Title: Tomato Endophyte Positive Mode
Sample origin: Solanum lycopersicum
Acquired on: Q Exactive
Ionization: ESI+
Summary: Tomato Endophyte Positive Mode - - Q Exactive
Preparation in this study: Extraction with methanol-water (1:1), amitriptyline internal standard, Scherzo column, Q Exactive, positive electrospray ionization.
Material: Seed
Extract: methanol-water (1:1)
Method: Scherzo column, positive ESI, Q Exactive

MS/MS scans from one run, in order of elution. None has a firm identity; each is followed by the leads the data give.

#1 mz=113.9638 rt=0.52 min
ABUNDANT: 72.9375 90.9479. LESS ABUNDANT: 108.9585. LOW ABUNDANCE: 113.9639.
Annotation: Likely iron adduct ion: FeC2H4NO+. Estimated probability 0.97.

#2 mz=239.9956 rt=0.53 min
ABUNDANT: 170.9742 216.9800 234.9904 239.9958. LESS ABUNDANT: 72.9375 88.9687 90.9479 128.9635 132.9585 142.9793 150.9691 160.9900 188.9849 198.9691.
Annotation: Likely inorganic or metal-containing ion. Estimated probability 0.80.

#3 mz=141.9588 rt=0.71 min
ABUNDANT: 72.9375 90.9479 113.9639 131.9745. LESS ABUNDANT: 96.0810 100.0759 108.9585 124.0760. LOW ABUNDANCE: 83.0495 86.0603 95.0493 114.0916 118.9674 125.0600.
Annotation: Likely inorganic or metal-containing ion. Estimated probability 0.80.

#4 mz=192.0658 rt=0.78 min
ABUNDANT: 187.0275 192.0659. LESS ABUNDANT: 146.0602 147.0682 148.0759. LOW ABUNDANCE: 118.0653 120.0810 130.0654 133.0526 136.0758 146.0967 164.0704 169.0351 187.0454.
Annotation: Likely formula C10H9NO3 ([M+H]+, ion C10H10NO3+). Estimated probability 0.76.
Chance of each structure for C10H9NO3 [M+H]+: 0.10 5-hydroxyindole-3-acetic acid, O=C(O)Cc1c[nH]c2ccc(O)cc12 | 0.90 other
Fragment ions: 192.0659 C10H10NO3+ (precursor) | 164.0704 C9H10NO2+ | 148.0759 C9H10NO+ | 147.0682 C9H9NO+• | 146.0602 C9H8NO+ | 136.0758 C8H10NO+ | 130.0654 C9H8N+ | 120.0810 C8H10N+ | 118.0653 C8H8N+

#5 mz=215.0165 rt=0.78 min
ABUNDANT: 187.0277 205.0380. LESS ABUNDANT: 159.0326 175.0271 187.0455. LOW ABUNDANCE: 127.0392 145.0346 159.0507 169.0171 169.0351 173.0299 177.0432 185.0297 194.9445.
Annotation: Likely inorganic or metal-containing ion. This scan alone may not settle the call. Estimated probability 0.78.

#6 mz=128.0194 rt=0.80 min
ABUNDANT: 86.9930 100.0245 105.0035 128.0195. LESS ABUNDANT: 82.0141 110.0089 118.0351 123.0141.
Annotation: Likely magnesium adduct ion: MgC3H6NO3+. Estimated probability 0.73.

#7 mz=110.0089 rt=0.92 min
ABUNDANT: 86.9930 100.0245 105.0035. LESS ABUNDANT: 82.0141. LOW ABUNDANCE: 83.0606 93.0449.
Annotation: Likely magnesium adduct ion: MgC3H4NO2+. Estimated probability 0.96.

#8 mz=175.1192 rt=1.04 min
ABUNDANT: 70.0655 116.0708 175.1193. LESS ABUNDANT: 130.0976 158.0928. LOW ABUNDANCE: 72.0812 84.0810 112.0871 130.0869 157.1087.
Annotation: [M+H]+ of C6H14N4O2, probably Arginine, NC(N)=NCCCC(N)C(=O)O. Likely class: Carboxylic acids and derivatives. Estimated probability 0.84.
Chance of each structure for C6H14N4O2 [M+H]+: 0.84 Arginine, NC(N)=NCCCC(N)C(=O)O | 0.16 other
Fragment ions: 175.1193 C6H15N4O2+ (precursor) | 158.0928 C6H12N3O2+ | 130.0976 C5H12N3O+ | 116.0708 C5H10NO2+ (piece *CCCC(N)C(=O)O) | 112.0871 C5H10N3+ | 84.0810 C5H10N+ | 72.0812 C4H10N+ | 70.0655 C4H8N+

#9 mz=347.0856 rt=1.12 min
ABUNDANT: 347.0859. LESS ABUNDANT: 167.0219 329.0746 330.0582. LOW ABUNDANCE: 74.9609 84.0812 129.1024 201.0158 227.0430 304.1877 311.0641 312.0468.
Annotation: [M+K]+ of C11H20N2O8; a weak lead is NC(=O)CCC(NCC(=O)C(O)C(O)C(O)CO)C(=O)O or something close to it. This ion alone may not settle the call. Estimated probability 0.51.
Fragment ions: 347.0859 C11H20KN2O8+ (precursor) | 330.0582 C11H17KNO8+ | 329.0746 C11H18KN2O7+ | 311.0641 C11H16KN2O6+ | 227.0430 C7H12KN2O4+ | 201.0158 C6H10KO5+ | 167.0219 C5H8KN2O2+ | 129.1024 C6H13N2O+ | 84.0812 C5H10N+

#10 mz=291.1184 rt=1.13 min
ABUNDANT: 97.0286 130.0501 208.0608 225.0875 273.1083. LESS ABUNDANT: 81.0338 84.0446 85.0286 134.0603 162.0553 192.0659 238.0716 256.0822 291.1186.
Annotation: Likely formula C11H18N2O7 ([M+H]+, ion C11H19N2O7+). Likely class: Carboxylic acids and derivatives. Estimated probability 0.75.
Chance of each structure: 0.25 Chrysopine, NC(=O)CCC1NCC2(OCC(O)C(O)C2O)OC1=O as [M+H]+ | 0.21 NC(=O)CCC(NCC(=O)C(O)C(O)C(O)CO)C(=O)O as [M+H-H2O]+ | 0.54 other
Fragment ions: 291.1186 C11H19N2O7+ (precursor) | 273.1083 C11H17N2O6+ | 256.0822 C11H14NO6+ | 238.0716 C11H12NO5+ | 225.0875 C10H13N2O4+ | 208.0608 C10H10NO4+ | 192.0659 C10H10NO3+ | 162.0553 C9H8NO2+ | 134.0603 C8H8NO+ | 130.0501 C5H8NO3+ | 97.0286 C5H5O2+ | 85.0286 C4H5O2+ | 84.0446 C4H6NO+ | 81.0338 C5H5O+

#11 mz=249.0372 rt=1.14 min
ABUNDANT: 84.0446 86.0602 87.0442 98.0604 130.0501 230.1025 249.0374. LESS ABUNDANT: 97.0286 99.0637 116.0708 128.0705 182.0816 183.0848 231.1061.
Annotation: Tentative composition C10H10NaO6+. This ion alone may not settle the call. Much of the strong signal is not assigned to this ion.

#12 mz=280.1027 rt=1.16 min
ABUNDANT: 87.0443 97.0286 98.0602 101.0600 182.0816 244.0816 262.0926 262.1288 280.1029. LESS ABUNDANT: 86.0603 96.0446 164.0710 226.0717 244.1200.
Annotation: Likely formula C10H17NO8 ([M+H]+, ion C10H18NO8+). Estimated probability 0.79.
Chance of each structure for C10H17NO8 [M+H]+: 0.12 O=C(O)CCCNC(=O)C1OC(O)C(O)C(O)C1O (in silico) | 0.88 other
Fragment ions: 280.1029 C10H18NO8+ (precursor) | 262.0926 C10H16NO7+ | 244.0816 C10H14NO6+ | 226.0717 C10H12NO5+ | 182.0816 C9H12NO3+ | 164.0710 C9H10NO2+ | 101.0600 C5H9O2+ | 98.0602 C5H8NO+ | 97.0286 C5H5O2+ | 96.0446 C5H6NO+ | 87.0443 C4H7O2+ | 86.0603 C4H8NO+

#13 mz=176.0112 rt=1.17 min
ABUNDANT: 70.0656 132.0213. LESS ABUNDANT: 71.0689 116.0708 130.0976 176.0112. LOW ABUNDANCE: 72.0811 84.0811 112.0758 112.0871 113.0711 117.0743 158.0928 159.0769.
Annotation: Mass differences fit CO2 to 132.0213. Formula: undetermined. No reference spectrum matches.

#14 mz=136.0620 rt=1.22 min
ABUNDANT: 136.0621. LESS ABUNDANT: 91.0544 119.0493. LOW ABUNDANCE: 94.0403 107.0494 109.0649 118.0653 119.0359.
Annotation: Ion formula C5H6N5+; adduct and structure open.

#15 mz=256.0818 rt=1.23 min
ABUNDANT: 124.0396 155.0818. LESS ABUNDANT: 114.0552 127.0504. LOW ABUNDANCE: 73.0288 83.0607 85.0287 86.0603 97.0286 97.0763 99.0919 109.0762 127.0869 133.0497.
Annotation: Ion formula C11H14NO6+; adduct and structure open. Estimated probability 0.99.
Fragment ions: 124.0396 C6H6NO2+ | 114.0552 C5H8NO2+ | 97.0286 C5H5O2+ | 86.0603 C4H8NO+ | 73.0288 C3H5O2+

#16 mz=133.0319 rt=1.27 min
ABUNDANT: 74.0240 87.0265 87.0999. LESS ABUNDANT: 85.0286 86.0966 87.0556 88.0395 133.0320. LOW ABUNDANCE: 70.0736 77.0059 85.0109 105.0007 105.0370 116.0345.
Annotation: Mass differences fit CH2O2 to 87.0265, CH4S to 85.0286. Small ions: 87.0556 C3H7N2O+, 85.0286 C4H5O2+. Formula: undetermined. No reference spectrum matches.

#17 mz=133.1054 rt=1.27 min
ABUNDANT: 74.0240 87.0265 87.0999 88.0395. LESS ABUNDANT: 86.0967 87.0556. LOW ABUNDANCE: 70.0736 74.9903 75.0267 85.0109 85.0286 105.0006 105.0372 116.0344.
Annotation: Ion formula C6H14NO2+; adduct and structure open. What was isolated is the M+1 isotope of that ion.

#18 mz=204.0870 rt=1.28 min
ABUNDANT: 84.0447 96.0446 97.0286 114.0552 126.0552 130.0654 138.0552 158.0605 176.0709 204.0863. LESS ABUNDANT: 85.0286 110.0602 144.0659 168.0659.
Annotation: [M+H-H2O]+ of C8H15NO6; a weak lead is N-acetylglucosamine, CC(=O)NC1C(O)OC(CO)C(O)C1O or something close to it. Estimated probability 0.70.
Chance of each structure: 0.35 N-acetylglucosamine, CC(=O)NC1C(O)OC(CO)C(O)C1O as [M+H-H2O]+ | 0.08 N-Acetyl-D-Mannosamine, CC(=O)NC(C=O)C(O)C(O)C(O)CO as [M+H-H2O]+ | 0.05 CC1=NC2C(O1)OC(CO)C(O)C2O as [M+H]+ | 0.03 CC(=O)NC1C(O)C(O)OC(CO)C1O as [M+H-H2O]+ | 0.49 other
Fragment ions: 204.0863 C8H14NO5+ (precursor) | 168.0659 C8H10NO3+ | 144.0659 C6H10NO3+ | 138.0552 C7H8NO2+ | 126.0552 C6H8NO2+ | 114.0552 C5H8NO2+ | 110.0602 C6H8NO+ | 97.0286 C5H5O2+ | 96.0446 C5H6NO+ | 85.0286 C4H5O2+ | 84.0447 C4H6NO+

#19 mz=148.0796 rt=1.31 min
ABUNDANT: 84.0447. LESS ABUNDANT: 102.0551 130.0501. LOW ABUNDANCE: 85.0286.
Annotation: [M+H]+ of C5H10N2O3, probably Glutamine, NC(=O)CCC(N)C(=O)O. What was isolated is the M+1 isotope of that ion. Estimated probability 0.73.

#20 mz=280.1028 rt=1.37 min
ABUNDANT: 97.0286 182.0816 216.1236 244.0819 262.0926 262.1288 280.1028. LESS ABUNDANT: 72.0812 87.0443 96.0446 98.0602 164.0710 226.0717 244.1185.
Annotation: Tentative composition C10H18NO8+. Estimated probability 0.54.
Chance of each structure for C10H17NO8 [M+H]+: 0.07 O=C(O)CCCNC(=O)C1OC(O)C(O)C(O)C1O (in silico) | 0.06 O=CC(O)C(O)C(O)C(O)C(=O)NCCCC(=O)O (in silico) | 0.87 other
Fragment ions: 280.1028 C10H18NO8+ (precursor) | 262.0926 C10H16NO7+ | 244.0819 C10H14NO6+ | 226.0717 C10H12NO5+ | 182.0816 C9H12NO3+ | 164.0710 C9H10NO2+ | 98.0602 C5H8NO+ | 97.0286 C5H5O2+ | 96.0446 C5H6NO+ | 87.0443 C4H7O2+ | 72.0812 C4H10N+

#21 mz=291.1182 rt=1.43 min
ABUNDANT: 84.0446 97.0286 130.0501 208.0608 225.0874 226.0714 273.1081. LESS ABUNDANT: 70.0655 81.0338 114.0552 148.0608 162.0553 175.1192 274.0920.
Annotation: Likely formula C11H18N2O7 ([M+H]+, ion C11H19N2O7+). Likely class: Carboxylic acids and derivatives. Estimated probability 0.72.
Chance of each structure: 0.25 Chrysopine, NC(=O)CCC1NCC2(OCC(O)C(O)C2O)OC1=O as [M+H]+ | 0.21 NC(=O)CCC(NCC(=O)C(O)C(O)C(O)CO)C(=O)O as [M+H-H2O]+ | 0.54 other
Fragment ions: 274.0920 C11H16NO7+ | 273.1081 C11H17N2O6+ | 226.0714 C10H12NO5+ | 225.0874 C10H13N2O4+ | 208.0608 C10H10NO4+ | 162.0553 C9H8NO2+ | 148.0608 C5H10NO4+ | 130.0501 C5H8NO3+ | 114.0552 C5H8NO2+ | 97.0286 C5H5O2+ | 84.0446 C4H6NO+ | 81.0338 C5H5O+ | 70.0655 C4H8N+

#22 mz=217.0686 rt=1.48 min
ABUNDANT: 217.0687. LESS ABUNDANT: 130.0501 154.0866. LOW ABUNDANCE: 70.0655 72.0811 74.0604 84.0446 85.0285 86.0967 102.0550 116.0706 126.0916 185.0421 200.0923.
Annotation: Mass differences fit CH4O to 185.0421. Small ions: 84.0446 C4H6NO+, 74.0604 C3H8NO+, 70.0655 C4H8N+. Commonly read as 84.0446 (glutamate or glutamine fragment), 70.0655 (proline immonium), though other structures fit. Formula: undetermined. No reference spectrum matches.

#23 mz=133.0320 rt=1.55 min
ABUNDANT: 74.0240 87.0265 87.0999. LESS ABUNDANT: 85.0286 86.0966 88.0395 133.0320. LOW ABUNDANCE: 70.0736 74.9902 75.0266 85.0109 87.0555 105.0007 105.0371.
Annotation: Mass differences fit CH2O2 to 87.0265, CH4S to 85.0286. Small ions: 85.0286 C4H5O2+. Formula: undetermined. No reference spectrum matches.

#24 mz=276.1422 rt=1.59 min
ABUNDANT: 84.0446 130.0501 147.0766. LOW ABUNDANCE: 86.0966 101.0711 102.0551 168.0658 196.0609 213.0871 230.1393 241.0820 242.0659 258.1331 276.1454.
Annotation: Likely formula C12H21NO6 ([M+H]+, ion C12H22NO6+). Estimated probability 0.75.
Fragment ions: 276.1454 C12H22NO6+ (precursor) | 230.1393 C11H20NO4+ | 130.0501 C5H8NO3+ | 102.0551 C4H8NO2+ | 84.0446 C4H6NO+

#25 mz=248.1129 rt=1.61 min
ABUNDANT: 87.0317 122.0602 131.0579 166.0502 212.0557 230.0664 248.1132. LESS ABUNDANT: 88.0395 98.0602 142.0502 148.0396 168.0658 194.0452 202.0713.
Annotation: Likely formula C10H17NO6 ([M+H]+, ion C10H18NO6+). Estimated probability 0.76.
Chance of each structure for C10H17NO6 [M+H]+: 0.10 Linamarin, CC(C)(C#N)OC1OC(CO)C(O)C(O)C1O | 0.90 other
Fragment ions: 248.1132 C10H18NO6+ (precursor) | 202.0713 C8H12NO5+ | 168.0658 C8H10NO3+ | 166.0502 C8H8NO3+ | 148.0396 C8H6NO2+ | 142.0502 C6H8NO3+ | 122.0602 C7H8NO+ | 98.0602 C5H8NO+ | 88.0395 C3H6NO2+

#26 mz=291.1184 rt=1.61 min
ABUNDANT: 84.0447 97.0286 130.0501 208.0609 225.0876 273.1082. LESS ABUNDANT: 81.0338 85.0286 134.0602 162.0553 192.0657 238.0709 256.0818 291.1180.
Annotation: Likely formula C11H18N2O7 ([M+H]+, ion C11H19N2O7+). Estimated probability 0.75.
Chance of each structure: 0.25 Chrysopine, NC(=O)CCC1NCC2(OCC(O)C(O)C2O)OC1=O as [M+H]+ | 0.21 NC(=O)CCC(NCC(=O)C(O)C(O)C(O)CO)C(=O)O as [M+H-H2O]+ | 0.54 other
Fragment ions: 291.1180 C11H19N2O7+ (precursor) | 273.1082 C11H17N2O6+ | 256.0818 C11H14NO6+ | 238.0709 C11H12NO5+ | 225.0876 C10H13N2O4+ | 208.0609 C10H10NO4+ | 192.0657 C10H10NO3+ | 162.0553 C9H8NO2+ | 134.0602 C8H8NO+ | 130.0501 C5H8NO3+ | 97.0286 C5H5O2+ | 85.0286 C4H5O2+ | 84.0447 C4H6NO+ | 81.0338 C5H5O+

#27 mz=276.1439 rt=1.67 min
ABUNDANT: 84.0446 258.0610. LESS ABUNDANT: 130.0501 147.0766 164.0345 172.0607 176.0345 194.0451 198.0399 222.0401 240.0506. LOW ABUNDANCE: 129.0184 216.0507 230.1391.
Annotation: Tentative composition C12H22NO6+. This scan alone may not settle the call. Much of the strong signal is not assigned to this ion.

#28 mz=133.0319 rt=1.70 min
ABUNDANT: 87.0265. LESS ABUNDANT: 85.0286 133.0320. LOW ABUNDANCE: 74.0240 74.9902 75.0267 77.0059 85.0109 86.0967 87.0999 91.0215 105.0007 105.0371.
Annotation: Likely formula C5H8O2S ([M+H]+, ion C5H9O2S+). Estimated probability 0.89.
Chance of each structure for C5H8O2S [M+H]+: 0.31 3-methylsulfanyloxolan-2-one, CSC1CCOC1=O | 0.69 other
Fragment ions: 133.0320 C5H9O2S+ (precursor) | 105.0371 C4H9OS+ | 105.0007 C3H5O2S+ | 87.0265 C4H7S+ | 85.0286 C4H5O2+ | 85.0109 C4H5S+ | 75.0267 C3H7S+

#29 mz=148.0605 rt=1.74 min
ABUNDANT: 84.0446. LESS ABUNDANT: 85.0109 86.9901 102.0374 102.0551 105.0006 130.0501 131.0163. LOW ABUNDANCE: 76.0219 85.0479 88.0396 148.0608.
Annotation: [M+H]+ of C5H9NO4, probably glutamic acid, NC(CCC(=O)O)C(=O)O. Estimated probability 0.72.
Chance of each structure for C5H9NO4 [M+H]+: 0.72 glutamic acid, NC(CCC(=O)O)C(=O)O | 0.03 4-amino-4-formyloxybutanoic acid, NC(CCC(=O)O)OC=O | 0.03 3-hydroxypropionyl glycine, O=C(O)CNC(=O)CCO (in silico) | 0.22 other
Fragment ions: 148.0608 C5H10NO4+ (precursor) | 130.0501 C5H8NO3+ | 102.0551 C4H8NO2+ | 84.0446 C4H6NO+
